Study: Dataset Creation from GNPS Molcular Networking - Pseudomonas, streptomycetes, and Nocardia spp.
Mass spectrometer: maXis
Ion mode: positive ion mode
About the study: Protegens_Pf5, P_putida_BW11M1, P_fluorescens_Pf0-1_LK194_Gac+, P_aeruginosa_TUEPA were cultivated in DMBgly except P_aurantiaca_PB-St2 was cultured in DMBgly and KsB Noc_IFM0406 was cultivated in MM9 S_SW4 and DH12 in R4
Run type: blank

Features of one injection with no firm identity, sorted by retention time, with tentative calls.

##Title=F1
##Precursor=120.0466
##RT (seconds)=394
  65.0385	82 "C5H5+ (C2HNO lost)"
  66.0419	6
  72.0811	7
  78.9847	37
  92.0497	100 "C6H6N+ (CO lost)"
  93.0527	4
  96.9954	20
  120.0445	14 "C7H6NO+ (precursor)"
-> Ion C7H6NO+, likely [M+H]+ of C7H5NO; structure open. (p = 0.87).
Possible structures for C7H5NO [M+H]+ (probability): Benzoxazole, c1ccc2ocnc2c1, p=12%; Anthranil, c1ccc2nocc2c1, p=9%; 2-Hydroxybenzonitrile, N#Cc1ccccc1O, p=4%; none of these, p=75%

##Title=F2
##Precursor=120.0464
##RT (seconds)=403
  65.0386	76 "C5H5+ (C2HNO lost)"
  72.0807	5
  78.9844	35
  92.0494	100 "C6H6N+ (CO lost)"
  93.0532	8
  96.9950	14
  120.0444	11 "C7H6NO+ (precursor)"
-> Ion C7H6NO+, likely [M+H]+ of C7H5NO; structure open. (p = 0.87).
Possible structures for C7H5NO [M+H]+ (probability): Benzoxazole, c1ccc2ocnc2c1, p=12%; Anthranil, c1ccc2nocc2c1, p=9%; 2-Hydroxybenzonitrile, N#Cc1ccccc1O, p=4%; none of these, p=75%

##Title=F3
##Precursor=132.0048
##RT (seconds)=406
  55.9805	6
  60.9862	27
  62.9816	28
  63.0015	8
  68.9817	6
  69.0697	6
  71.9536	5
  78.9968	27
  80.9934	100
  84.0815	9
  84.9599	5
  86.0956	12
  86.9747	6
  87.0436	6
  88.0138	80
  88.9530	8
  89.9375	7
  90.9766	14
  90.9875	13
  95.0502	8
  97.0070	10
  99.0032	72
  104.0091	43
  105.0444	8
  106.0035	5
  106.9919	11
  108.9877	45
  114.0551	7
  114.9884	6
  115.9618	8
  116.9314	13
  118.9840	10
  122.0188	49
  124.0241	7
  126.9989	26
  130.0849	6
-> Reads as metal adduct ion. (p = 0.74)

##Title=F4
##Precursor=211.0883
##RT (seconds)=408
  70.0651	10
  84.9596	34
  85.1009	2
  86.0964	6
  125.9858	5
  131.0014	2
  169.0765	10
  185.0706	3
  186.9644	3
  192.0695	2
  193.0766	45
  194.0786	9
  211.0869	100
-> Ion C13H11N2O+, likely [M+H]+ of C13H10N2O; structure open.

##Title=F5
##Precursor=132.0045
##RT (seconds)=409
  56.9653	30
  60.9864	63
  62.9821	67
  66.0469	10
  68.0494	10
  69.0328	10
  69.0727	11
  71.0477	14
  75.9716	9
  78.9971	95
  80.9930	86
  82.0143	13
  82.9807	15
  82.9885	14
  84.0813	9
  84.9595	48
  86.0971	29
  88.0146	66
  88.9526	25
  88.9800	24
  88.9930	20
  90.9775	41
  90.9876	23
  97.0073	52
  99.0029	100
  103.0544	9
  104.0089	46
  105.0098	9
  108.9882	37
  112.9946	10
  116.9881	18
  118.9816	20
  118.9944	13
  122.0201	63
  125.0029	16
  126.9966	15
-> Reads as metal adduct ion. (p = 0.74)

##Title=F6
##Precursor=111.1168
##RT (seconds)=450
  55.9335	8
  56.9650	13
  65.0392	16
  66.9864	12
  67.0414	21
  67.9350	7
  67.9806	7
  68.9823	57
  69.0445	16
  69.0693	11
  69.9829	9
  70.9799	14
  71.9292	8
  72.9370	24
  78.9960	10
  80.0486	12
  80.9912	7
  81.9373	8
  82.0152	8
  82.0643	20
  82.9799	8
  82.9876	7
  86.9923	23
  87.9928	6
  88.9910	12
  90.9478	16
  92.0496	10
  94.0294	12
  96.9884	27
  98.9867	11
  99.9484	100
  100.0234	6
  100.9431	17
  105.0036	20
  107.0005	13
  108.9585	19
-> Ion formula probably C8H15+. Some main peaks are unassigned, so the spectrum may be mixed.

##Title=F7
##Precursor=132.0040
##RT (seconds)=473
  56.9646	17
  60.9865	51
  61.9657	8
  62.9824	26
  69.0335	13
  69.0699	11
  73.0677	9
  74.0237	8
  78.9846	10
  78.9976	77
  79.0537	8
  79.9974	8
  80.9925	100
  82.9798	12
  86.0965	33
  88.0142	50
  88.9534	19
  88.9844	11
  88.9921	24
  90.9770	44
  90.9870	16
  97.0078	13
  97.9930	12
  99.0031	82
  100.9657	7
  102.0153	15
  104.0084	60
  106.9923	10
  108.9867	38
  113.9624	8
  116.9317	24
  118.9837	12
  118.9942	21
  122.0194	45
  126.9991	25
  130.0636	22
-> Reads as metal adduct ion. (p = 0.74)

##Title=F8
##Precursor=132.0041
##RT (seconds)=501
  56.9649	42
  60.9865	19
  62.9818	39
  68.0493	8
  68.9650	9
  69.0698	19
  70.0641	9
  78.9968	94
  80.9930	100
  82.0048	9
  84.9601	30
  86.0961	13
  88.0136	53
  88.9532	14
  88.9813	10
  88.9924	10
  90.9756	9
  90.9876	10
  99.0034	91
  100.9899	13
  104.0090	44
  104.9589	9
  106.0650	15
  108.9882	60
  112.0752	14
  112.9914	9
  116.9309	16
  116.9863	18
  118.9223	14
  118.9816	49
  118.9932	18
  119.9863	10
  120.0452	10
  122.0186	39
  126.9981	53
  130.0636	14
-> Reads as metal adduct ion. (p = 0.74)

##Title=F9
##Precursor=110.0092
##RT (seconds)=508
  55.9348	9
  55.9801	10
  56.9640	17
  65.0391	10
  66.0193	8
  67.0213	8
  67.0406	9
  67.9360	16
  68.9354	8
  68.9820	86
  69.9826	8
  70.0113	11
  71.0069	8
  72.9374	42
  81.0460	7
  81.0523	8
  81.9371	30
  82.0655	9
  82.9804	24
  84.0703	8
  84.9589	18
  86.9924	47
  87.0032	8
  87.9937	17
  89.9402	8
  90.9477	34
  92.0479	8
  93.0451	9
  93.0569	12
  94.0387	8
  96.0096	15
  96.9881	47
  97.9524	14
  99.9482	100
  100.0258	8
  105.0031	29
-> Reads as inorganic or metal-containing ion. A better scan would help confirm this. (p = 0.77)

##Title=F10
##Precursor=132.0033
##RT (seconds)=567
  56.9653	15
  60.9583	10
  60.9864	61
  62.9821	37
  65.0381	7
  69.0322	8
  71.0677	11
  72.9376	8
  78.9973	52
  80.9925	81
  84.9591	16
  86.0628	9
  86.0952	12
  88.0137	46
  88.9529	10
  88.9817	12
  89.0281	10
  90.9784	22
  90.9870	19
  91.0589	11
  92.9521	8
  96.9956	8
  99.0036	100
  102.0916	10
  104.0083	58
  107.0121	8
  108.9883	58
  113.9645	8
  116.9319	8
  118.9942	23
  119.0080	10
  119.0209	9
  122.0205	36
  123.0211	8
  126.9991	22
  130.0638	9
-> Reads as metal adduct ion. (p = 0.74)

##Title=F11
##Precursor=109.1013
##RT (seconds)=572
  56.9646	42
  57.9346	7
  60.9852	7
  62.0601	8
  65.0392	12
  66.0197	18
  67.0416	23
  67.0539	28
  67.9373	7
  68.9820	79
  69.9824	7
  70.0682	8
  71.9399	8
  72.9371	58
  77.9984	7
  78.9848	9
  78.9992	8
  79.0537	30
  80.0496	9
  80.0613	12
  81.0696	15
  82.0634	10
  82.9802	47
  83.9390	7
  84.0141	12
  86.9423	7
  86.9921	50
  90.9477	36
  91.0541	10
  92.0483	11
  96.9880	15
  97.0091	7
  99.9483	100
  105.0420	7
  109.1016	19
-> The ion is C8H13+. Some main peaks are unassigned, so the spectrum may be mixed.

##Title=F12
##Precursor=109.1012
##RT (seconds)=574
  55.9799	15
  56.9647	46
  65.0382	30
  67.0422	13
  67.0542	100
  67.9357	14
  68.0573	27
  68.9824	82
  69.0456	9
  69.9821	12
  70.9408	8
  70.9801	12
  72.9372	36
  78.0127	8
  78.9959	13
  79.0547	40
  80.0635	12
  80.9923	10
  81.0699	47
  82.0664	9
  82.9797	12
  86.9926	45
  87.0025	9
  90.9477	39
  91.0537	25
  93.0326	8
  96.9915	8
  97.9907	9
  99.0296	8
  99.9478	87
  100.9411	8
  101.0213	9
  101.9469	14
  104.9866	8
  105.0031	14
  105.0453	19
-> The ion is C8H13+. Some main peaks are unassigned, so the spectrum may be mixed.

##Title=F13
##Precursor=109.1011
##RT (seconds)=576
  55.9809	7
  56.9649	17
  65.0381	28 "C5H5+ (C3H8 lost)"
  66.0186	12
  66.0444	5
  67.0543	100 "C5H7+ (C3H6 lost)"
  68.0572	9
  68.9819	33
  69.0695	5 "C5H9+ (C3H4 lost)"
  70.9792	6
  72.9363	20
  79.0542	36 "C6H7+ (C2H6 lost)"
  80.0619	10
  81.0696	48 "C6H9+ (C2H4 lost)"
  81.9371	6
  82.0660	9
  82.9804	14
  86.9926	17
  87.0041	10
  90.9472	16
  91.0538	5
  94.0761	7
  96.9879	6
  98.9769	5
  99.9483	22
  105.0046	5
  109.1021	15 "C8H13+ (precursor)"
-> Ion formula probably C8H13+. (p = 0.88)

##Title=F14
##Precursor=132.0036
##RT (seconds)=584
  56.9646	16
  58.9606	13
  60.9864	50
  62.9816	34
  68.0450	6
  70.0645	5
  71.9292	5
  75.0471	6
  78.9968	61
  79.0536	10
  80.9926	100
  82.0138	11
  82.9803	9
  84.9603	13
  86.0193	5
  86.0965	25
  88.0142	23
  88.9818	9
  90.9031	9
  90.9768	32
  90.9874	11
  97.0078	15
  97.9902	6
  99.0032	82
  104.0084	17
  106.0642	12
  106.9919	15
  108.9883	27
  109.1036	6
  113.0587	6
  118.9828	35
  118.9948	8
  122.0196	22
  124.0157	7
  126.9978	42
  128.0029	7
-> Reads as metal adduct ion. (p = 0.74)

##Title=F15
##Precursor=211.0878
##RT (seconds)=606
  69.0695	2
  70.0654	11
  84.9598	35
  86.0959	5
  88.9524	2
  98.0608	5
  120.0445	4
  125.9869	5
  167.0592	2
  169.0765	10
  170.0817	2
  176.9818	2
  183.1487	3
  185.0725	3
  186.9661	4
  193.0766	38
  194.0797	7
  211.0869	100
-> Likely calcium adduct ion: CaC7H18NO2Na+. (p = 0.53)
